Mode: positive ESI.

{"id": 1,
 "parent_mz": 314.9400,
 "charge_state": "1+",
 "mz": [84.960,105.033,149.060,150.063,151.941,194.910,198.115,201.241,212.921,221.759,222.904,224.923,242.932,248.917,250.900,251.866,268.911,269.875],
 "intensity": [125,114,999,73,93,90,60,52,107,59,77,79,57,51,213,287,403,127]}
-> Reads as inorganic or metal-containing ion. Retention 451 s.

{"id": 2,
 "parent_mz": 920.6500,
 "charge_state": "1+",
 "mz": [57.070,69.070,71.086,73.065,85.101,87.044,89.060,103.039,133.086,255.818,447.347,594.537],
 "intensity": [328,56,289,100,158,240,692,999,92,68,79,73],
 "assignment": ["C4H9+","C5H9+","C5H11+","C4H9O+","C6H13+","C4H7O2+","C4H9O2+","C4H7O3+","C6H13O3+","","C28H47O4+",""]}
-> Likely formula C45H90O17 ([M+NH4]+, ion C45H94NO17+). Retention 469 s.
Ranked candidates for C45H90O17 [M+NH4]+: CCCCCCCCCCCCCCCOCCOCCOCCOCCOCCOCCOCCOCCOCCOCCOCCOCCOCCOCCOCC(=O)O (in silico) 10% | not listed 90%

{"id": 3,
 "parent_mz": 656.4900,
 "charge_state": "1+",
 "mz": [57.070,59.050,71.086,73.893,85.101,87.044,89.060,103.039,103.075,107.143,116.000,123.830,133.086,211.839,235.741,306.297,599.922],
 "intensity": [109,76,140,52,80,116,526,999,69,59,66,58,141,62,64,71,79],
 "assignment": ["C4H9+","C3H7O+","C5H11+","","C6H13+","C4H7O2+","C4H9O2+","C4H7O3+","C5H11O2+","","","","C6H13O3+","","","",""]}
-> [M+NH4]+ of C33H66O11; a weak lead is CCCCCCCCCCCCCCCOCCOCCOCCOCCOCCOCCOCCOCCOCC(=O)O or something close to it. Retention 475 s.
Ranked candidates for C33H66O11 [M+NH4]+: CCCCCCCCCCCCCCCOCCOCCOCCOCCOCCOCCOCCOCCOCC(=O)O 59% | not listed 41%

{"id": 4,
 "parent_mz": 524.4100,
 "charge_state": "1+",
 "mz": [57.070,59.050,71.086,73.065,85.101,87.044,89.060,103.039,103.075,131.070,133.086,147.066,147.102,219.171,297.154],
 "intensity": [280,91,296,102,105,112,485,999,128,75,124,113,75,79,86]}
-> By mass alone: 147.102 C7H15O3+, 103.039 C4H7O3+, 89.060 C4H9O2+, 87.044 C4H7O2+, 85.101 C6H13+, 73.065 C4H9O+, 71.086 C5H11+, 59.050 C3H7O+, 57.070 C4H9+. Commonly read as 89.060 (polyethylene glycol unit), though other structures fit. Candidate ion formulas, none certain: C27H59NO6P+ 0.09. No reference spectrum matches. Retention 479 s.

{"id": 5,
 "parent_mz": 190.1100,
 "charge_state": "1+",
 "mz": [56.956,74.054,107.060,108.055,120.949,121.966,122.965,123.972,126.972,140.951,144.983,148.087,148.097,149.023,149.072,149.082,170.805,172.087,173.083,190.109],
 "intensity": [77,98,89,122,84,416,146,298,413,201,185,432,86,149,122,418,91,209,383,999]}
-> Losses from the precursor: NH3 to 173.083. By mass alone: 148.097 C6H14NO3+, 148.087 C8H10N3+, 108.055 C5H6N3+, 107.060 C6H7N2+. No formula scored well. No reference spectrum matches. Retention 520 s.

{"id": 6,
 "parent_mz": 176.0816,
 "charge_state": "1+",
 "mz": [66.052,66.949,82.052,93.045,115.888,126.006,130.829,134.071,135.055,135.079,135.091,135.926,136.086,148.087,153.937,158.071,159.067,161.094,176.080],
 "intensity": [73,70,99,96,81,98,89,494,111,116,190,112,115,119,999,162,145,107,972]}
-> Ion formula probably C9H10N3O+. This spectrum alone may not be enough to confirm it. Retention 551 s.

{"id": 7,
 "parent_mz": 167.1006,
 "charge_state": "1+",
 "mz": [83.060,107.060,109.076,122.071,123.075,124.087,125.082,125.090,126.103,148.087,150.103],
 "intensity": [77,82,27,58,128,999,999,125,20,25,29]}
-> The ion is C8H12N3O+. What was isolated is the M+1 isotope of that ion. Retention 651 s.

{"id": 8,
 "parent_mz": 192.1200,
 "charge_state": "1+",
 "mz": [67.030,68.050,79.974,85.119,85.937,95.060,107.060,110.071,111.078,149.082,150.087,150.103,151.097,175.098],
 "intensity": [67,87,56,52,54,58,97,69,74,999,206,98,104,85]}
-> By mass alone: 95.060 C5H7N2+. No formula scored well. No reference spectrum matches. Retention 664 s.

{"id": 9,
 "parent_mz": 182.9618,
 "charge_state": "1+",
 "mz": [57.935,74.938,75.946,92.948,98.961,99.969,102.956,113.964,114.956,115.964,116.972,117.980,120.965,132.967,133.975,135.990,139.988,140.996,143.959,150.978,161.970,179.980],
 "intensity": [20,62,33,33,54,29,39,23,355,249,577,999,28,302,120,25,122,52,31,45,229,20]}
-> Reads as inorganic or metal-containing ion. Retention 710 s.

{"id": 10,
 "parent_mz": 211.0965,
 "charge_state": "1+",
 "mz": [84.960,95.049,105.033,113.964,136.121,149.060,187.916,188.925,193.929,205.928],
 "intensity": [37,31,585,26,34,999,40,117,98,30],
 "assignment": ["","","C7H5O+","","","C9H9O2+ (C2H6O2 lost)","","","",""]}
-> [M+H]+ of C11H14O4; a weak lead is 2-(2-Hydroxyethoxy)ethyl benzoate, O=C(OCCOCCO)c1ccccc1 or something close to it. Retention 747 s.
Ranked candidates for C11H14O4 [M+H]+: 2-(2-Hydroxyethoxy)ethyl benzoate, O=C(OCCOCCO)c1ccccc1 48% | not listed 52%

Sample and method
Sample origin: Homo sapiens
Mass spectrometer: Q Exactive
Preparation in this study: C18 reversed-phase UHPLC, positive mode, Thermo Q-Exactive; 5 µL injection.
Time: waking
Method: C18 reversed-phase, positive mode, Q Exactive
Data set: SEED - - part 1 Jan 2018
MassIVE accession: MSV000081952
